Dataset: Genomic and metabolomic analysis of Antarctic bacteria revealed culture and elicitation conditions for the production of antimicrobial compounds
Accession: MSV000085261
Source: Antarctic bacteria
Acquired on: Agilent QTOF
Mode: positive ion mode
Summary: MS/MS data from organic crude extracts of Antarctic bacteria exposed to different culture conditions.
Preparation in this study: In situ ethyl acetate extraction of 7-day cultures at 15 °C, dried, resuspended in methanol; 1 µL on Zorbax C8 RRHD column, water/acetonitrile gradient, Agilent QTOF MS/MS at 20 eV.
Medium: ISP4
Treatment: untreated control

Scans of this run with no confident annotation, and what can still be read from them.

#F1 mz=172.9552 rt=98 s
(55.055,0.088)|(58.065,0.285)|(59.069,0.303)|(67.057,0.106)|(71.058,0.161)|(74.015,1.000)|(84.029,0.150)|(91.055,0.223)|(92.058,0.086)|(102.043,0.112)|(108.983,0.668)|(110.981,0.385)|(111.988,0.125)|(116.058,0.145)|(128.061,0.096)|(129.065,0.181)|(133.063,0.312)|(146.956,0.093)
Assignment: Likely inorganic or metal-containing ion. A better scan would help confirm this.

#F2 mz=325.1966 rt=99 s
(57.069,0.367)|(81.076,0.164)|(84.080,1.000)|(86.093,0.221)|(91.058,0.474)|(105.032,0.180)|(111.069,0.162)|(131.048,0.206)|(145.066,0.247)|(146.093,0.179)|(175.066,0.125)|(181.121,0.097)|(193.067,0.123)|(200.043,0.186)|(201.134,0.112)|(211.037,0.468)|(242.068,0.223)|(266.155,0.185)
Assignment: Fragments with one fitting formula: 84.080 C5H10N+, 57.069 C4H9+.

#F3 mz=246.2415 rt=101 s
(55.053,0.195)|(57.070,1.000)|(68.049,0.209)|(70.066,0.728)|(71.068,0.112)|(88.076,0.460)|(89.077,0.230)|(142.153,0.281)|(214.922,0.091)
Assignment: The ion is C14H32NO2+. A better scan would help confirm this.
Fragment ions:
  m/z 55.053 C4H7+
  m/z 57.070 C4H9+

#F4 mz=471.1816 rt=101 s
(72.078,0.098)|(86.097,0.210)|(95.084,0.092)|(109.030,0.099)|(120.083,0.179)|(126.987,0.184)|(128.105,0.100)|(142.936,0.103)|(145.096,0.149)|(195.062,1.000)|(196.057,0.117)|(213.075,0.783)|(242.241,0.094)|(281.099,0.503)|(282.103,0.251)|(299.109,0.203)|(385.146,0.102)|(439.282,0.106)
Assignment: Fragments with one fitting formula: 145.096 C6H13N2O2+, 86.097 C5H12N+.

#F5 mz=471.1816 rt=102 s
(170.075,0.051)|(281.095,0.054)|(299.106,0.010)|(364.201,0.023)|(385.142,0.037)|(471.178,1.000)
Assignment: The ion is C20H32NaO11+. A better scan would help confirm this.

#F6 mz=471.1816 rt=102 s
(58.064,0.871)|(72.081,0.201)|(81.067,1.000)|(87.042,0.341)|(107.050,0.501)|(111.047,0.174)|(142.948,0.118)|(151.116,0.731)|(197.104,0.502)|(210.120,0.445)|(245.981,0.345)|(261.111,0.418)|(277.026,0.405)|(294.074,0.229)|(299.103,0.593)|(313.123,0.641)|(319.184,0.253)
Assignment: The ion is C20H32NaO11+. A better scan would help confirm this.

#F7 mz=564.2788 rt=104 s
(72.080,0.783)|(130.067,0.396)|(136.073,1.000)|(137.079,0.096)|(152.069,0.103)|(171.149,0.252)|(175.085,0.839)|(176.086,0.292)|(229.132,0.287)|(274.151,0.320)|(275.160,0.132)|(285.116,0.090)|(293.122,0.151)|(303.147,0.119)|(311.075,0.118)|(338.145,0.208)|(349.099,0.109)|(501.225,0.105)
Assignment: Ion formula probably C30H38N5O6+.
Fragment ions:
  m/z 72.080 C4H10N+
  m/z 171.149 C9H19N2O+
  m/z 175.085 C10H11N2O+
  m/z 229.132 C14H17N2O+
  m/z 274.151 C10H20N5O4+
  m/z 275.160 C12H23N2O5+
  m/z 285.116 C11H17N4O5+
  m/z 293.122 C13H17N4O4+
  m/z 303.147 C20H19N2O+
  m/z 311.075 C15H11N4O4+
  m/z 338.145 C14H20N5O5+

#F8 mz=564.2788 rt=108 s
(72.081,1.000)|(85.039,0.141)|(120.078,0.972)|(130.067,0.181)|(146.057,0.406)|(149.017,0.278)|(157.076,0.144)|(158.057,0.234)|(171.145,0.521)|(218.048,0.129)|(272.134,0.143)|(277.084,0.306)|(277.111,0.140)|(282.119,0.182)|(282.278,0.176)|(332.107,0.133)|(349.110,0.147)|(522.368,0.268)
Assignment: Fragments with one fitting formula: 85.039 C3H5N2O+, 72.081 C4H10N+.

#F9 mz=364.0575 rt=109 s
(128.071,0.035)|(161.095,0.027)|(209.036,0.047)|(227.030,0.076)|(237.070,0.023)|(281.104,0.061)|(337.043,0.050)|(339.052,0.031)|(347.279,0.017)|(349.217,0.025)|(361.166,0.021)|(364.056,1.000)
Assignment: Candidate ion formulas, none certain: C17H15ClNO6+ (score 0.13, explains 72%).

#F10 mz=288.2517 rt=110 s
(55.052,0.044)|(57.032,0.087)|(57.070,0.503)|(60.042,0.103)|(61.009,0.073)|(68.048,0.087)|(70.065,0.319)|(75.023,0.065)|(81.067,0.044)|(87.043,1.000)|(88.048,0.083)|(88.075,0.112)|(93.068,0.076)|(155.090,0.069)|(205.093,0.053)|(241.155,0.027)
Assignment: The ion is C16H34NO3+. A better scan would help confirm this.
Fragment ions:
  m/z 57.032 C3H5O+
  m/z 57.070 C4H9+
  m/z 68.048 C4H6N+
  m/z 70.065 C4H8N+
  m/z 87.043 C4H7O2+
  m/z 88.075 C4H10NO+
  m/z 93.068 C7H9+

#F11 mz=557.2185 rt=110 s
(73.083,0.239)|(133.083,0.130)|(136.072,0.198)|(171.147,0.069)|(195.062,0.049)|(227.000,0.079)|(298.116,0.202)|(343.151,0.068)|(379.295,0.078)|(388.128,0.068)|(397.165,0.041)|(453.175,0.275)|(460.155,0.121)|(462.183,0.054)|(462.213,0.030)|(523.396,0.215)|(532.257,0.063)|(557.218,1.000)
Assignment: Likely CC(O)CC(=O)OC(C)CC(=O)OC(C)CC(=O)OC(C)CC(=O)OC(C)CC(=O)OC(C)CC(=O)O (C24H38O13, [M+Na]+). Likely class: Carboxylic acids and derivatives. A better scan would help confirm this.
Possible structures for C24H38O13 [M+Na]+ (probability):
  0.75 CC(O)CC(=O)OC(C)CC(=O)OC(C)CC(=O)OC(C)CC(=O)OC(C)CC(=O)OC(C)CC(=O)O
  0.25 other
Fragment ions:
  m/z 195.062 C8H12NaO4+
  m/z 227.000 C3H8NaO10+
  m/z 343.151 C18H24NaO5+
  m/z 557.218 precursor

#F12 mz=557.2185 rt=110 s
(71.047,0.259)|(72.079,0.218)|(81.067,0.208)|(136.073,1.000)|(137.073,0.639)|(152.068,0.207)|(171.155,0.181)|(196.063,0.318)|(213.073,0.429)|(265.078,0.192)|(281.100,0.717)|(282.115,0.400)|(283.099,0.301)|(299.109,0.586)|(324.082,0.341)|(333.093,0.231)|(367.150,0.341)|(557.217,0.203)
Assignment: Likely CC(O)CC(=O)OC(C)CC(=O)OC(C)CC(=O)OC(C)CC(=O)OC(C)CC(=O)OC(C)CC(=O)O (C24H38O13, [M+Na]+). Likely class: Carboxylic acids and derivatives. A better scan would help confirm this.
Possible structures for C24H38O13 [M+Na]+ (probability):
  0.75 CC(O)CC(=O)OC(C)CC(=O)OC(C)CC(=O)OC(C)CC(=O)OC(C)CC(=O)OC(C)CC(=O)O
  0.25 other
Fragment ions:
  m/z 71.047 C4H7O+
  m/z 213.073 C8H14NaO5+
  m/z 283.099 C10H19O9+
  m/z 333.093 C15H18NaO7+
  m/z 367.150 C22H23O5+
  m/z 557.217 precursor

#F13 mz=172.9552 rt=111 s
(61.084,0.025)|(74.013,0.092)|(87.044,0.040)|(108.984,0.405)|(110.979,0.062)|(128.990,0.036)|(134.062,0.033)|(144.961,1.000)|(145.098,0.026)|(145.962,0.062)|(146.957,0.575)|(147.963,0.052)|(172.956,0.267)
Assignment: Likely inorganic or metal-containing ion.

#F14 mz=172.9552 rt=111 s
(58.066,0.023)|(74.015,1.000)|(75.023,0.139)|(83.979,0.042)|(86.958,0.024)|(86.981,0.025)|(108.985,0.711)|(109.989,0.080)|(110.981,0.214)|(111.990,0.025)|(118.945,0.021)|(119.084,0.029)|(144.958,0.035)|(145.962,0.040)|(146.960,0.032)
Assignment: Ion formula probably C7H3Cl2O+. May be an in-source fragment.

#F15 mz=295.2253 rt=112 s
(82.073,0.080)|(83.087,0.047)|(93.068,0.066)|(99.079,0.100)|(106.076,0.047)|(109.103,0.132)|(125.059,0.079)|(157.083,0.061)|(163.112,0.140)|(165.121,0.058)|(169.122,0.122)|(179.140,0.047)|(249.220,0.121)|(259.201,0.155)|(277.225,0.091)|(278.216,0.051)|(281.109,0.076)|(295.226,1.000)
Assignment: Ion formula probably C18H31O3+.

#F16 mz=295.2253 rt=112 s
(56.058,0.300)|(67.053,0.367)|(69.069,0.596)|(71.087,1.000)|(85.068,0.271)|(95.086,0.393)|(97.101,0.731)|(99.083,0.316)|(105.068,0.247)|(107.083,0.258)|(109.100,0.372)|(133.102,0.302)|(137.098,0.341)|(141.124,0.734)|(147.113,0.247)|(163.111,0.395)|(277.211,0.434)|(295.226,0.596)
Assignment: The ion is C18H31O3+. Much of the strong signal is not assigned to this ion.

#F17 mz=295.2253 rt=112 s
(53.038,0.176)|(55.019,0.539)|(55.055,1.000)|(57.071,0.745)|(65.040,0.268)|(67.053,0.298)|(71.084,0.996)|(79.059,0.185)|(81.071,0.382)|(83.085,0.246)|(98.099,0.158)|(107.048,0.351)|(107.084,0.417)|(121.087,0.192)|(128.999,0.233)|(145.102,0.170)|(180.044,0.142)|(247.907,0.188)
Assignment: Likely formula C18H30O3 ([M+H]+, ion C18H31O3+).
Fragment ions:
  m/z 53.038 C4H5+
  m/z 55.019 C3H3O+
  m/z 55.055 C4H7+
  m/z 57.071 C4H9+
  m/z 65.040 C5H5+
  m/z 67.053 C5H7+
  m/z 71.084 C5H11+
  m/z 81.071 C6H9+
  m/z 83.085 C6H11+
  m/z 107.048 C7H7O+
  m/z 121.087 C5H13O3+
  m/z 145.102 C11H13+

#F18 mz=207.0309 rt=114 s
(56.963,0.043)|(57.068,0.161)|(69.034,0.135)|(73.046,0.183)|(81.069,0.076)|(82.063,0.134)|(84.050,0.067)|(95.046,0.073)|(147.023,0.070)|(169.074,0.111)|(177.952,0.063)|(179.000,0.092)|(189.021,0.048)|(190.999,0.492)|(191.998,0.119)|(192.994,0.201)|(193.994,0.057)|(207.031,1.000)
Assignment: Ion formula probably C11H8KN2+. This ion alone may not settle the call.

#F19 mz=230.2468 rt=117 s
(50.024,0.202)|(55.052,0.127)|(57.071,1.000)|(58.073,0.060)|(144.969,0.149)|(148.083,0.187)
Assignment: Ion formula probably C14H32NO+.
Fragment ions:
  m/z 57.071 C4H9+

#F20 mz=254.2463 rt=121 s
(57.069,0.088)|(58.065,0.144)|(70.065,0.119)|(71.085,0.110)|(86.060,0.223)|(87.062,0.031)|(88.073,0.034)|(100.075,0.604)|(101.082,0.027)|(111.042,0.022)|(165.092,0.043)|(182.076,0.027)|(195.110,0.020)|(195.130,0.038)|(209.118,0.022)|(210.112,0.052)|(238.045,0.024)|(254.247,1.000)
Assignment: Likely formula C16H31NO ([M+H]+, ion C16H32NO+).
Fragment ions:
  m/z 57.069 C4H9+
  m/z 58.065 C3H8N+
  m/z 70.065 C4H8N+
  m/z 71.085 C5H11+
  m/z 86.060 C4H8NO+
  m/z 100.075 C5H10NO+
  m/z 254.247 precursor

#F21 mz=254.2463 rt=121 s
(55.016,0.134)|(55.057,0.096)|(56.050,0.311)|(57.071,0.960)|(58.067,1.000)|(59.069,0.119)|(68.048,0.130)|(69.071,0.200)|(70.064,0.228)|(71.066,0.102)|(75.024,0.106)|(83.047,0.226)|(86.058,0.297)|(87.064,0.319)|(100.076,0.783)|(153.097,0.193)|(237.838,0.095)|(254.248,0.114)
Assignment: Ion formula probably C16H32NO+. A better scan would help confirm this.
Fragment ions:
  m/z 56.050 C3H6N+
  m/z 57.071 C4H9+
  m/z 68.048 C4H6N+
  m/z 69.071 C5H9+
  m/z 70.064 C4H8N+
  m/z 100.076 C5H10NO+
  m/z 254.248 precursor

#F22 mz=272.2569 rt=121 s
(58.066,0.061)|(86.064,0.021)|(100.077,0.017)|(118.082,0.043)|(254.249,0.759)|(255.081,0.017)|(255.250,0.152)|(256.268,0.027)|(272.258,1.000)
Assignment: Likely formula C16H33NO2 ([M+H]+, ion C16H34NO2+). A better scan would help confirm this.
Possible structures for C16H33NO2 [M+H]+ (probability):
  0.31 delmopinol, CCCC(CCC)CCCC1COCCN1CCO
  0.69 other
Fragment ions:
  m/z 58.066 C3H8N+
  m/z 254.249 C16H32NO+
  m/z 272.258 precursor

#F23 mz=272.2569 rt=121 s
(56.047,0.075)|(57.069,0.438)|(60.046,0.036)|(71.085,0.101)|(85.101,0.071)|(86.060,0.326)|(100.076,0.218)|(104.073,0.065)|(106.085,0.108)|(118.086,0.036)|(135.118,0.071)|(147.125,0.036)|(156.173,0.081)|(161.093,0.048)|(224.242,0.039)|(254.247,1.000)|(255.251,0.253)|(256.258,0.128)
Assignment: Likely formula C16H33NO2 ([M+H]+, ion C16H34NO2+).
Possible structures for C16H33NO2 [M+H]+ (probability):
  0.11 CCCCCCCCCCCCN1CCOC(O)C1 (in silico)
  0.89 other
Fragment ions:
  m/z 57.069 C4H9+
  m/z 71.085 C5H11+
  m/z 85.101 C6H13+
  m/z 86.060 C4H8NO+
  m/z 100.076 C5H10NO+
  m/z 106.085 C4H12NO2+
  m/z 156.173 C10H22N+
  m/z 254.247 C16H32NO+

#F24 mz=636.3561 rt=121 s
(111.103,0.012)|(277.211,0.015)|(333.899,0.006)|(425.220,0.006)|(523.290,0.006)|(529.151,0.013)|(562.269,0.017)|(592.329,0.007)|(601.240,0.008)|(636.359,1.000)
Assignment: Likely formula C29H51N5O9 ([M+Na]+, ion C29H51N5NaO9+). This ion alone may not settle the call.
Fragment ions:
  m/z 562.269 C26H41N3NaO9+
  m/z 636.359 precursor

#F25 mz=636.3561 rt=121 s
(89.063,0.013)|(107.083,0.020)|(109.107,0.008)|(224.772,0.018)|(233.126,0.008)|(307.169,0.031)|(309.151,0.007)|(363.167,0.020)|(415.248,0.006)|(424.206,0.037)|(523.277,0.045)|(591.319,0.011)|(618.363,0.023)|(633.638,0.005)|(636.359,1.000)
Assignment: Likely formula C29H51N5O9 ([M+Na]+, ion C29H51N5NaO9+). This ion alone may not settle the call.
